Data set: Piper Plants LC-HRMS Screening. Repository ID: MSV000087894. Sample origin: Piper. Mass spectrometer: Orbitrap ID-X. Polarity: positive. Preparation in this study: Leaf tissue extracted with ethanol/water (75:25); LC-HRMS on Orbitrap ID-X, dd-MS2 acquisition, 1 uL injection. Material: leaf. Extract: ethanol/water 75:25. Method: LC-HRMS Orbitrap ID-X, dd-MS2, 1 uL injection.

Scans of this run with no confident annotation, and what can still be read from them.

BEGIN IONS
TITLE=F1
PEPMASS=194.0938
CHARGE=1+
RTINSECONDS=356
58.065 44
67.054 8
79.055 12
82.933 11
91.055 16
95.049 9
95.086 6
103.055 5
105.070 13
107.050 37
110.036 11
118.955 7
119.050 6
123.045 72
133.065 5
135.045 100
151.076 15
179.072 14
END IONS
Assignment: By mass alone: 107.050 C7H7O+, 105.070 C8H9+, 95.049 C6H7O+, 91.055 C7H7+, 79.055 C6H7+, 67.054 C5H7+, 58.065 C3H8N+. Often a marker: 91.055 (benzyl or tropylium); isomers are possible.

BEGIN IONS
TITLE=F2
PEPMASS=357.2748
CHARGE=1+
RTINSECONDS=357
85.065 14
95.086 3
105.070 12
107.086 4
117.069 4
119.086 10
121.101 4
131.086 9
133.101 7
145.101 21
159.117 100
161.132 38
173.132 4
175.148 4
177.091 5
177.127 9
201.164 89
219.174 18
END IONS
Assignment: Tentative formulas, best first: C19H37N2O4+ 0.28. By mass alone: 161.132 C12H17+, 145.101 C11H13+, 133.101 C10H13+, 131.086 C10H11+, 119.086 C9H11+, 105.070 C8H9+, 85.065 C5H9O+.

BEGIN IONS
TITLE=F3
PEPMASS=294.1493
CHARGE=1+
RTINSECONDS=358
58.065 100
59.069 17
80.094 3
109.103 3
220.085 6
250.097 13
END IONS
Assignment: Ion formula probably C19H20NO2+.
Possible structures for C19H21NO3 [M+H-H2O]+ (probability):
  0.30 Thebaine, COC1=CC=C2C3Cc4ccc(OC)c5c4C2(CCN3C)C1O5
  0.70 something else
Assigned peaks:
  m/z 58.065 C3H8N+
